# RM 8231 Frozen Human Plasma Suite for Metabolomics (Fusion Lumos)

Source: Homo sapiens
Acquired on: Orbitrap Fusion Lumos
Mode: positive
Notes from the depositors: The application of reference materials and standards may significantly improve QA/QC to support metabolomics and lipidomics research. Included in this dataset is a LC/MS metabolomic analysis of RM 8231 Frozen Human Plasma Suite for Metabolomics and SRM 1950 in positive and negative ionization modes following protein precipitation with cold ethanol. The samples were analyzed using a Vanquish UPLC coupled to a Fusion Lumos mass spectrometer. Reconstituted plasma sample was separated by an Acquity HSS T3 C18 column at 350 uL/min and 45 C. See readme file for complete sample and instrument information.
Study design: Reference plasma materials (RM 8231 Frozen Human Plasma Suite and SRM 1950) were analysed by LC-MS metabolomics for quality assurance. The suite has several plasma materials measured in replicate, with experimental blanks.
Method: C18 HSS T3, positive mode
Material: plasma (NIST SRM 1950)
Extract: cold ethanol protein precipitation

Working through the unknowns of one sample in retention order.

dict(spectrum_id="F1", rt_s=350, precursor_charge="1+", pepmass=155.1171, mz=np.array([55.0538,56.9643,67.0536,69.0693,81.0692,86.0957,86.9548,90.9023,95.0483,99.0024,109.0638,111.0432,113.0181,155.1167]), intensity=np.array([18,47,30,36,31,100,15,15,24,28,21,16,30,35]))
C8H15N2O+; most likely C8H14N2O as [M+H]+. No structure assigned.
Peaks:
  155.1167: C8H15N2O+ (precursor)
  109.0638: C7H9O+ (CH6N2 lost)
  95.0483: C6H7O+ (C2H8N2 lost)
  86.0957: C5H12N+ (C3H3NO lost)
  81.0692: C6H9+ (C2H6N2O lost)
  69.0693: C5H9+ (C3H6N2O lost)
  67.0536: C5H7+ (C3H8N2O lost)
  55.0538: C4H7+

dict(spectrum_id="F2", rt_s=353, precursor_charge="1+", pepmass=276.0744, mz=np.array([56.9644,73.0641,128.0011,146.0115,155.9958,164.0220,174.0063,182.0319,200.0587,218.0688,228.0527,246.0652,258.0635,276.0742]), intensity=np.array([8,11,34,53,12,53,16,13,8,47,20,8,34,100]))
Probably not a sample metabolite as such: calcium adduct ion, CaC9H18NO6+.

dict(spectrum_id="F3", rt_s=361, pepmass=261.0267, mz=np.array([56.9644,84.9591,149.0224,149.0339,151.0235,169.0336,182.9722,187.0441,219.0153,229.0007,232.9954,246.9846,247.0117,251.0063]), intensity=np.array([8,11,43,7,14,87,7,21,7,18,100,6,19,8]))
Precursor loses C2H4 to 232.9954, CH4O to 229.0007. Formula: undetermined. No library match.

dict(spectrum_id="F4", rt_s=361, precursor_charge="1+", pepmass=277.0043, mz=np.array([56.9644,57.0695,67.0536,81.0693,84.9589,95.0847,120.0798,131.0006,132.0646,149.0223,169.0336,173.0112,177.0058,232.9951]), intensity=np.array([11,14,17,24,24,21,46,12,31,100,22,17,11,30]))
Small ions: 67.0536 C5H7+, 57.0695 C4H9+. Formula: undetermined. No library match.

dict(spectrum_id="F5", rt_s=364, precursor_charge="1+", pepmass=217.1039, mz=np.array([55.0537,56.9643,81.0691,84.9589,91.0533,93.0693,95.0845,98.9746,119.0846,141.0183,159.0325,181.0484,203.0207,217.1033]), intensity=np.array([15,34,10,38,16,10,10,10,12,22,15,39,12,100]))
Ion formula probably C8H18NaO5+. Some main peaks are unassigned, so the spectrum may be mixed.

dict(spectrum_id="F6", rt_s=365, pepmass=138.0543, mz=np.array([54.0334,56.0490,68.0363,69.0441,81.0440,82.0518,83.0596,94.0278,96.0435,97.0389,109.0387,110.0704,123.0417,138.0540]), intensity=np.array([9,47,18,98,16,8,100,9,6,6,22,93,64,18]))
Composition C7H8NO2+; not identified further. Some main peaks are unassigned, so the spectrum may be mixed.

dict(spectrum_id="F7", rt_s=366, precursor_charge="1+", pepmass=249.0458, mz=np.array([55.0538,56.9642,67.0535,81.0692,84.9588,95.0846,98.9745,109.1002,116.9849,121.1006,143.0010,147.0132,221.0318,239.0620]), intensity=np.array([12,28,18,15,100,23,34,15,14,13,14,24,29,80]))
Small ions: 67.0535 C5H7+. Formula: undetermined. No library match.

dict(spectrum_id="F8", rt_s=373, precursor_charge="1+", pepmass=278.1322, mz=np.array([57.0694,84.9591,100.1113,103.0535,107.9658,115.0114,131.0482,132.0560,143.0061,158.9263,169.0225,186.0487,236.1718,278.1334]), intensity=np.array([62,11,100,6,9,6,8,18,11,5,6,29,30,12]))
Small ions: 103.0535 C8H7+, 100.1113 C6H14N+, 57.0694 C4H9+. Formula: undetermined. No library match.
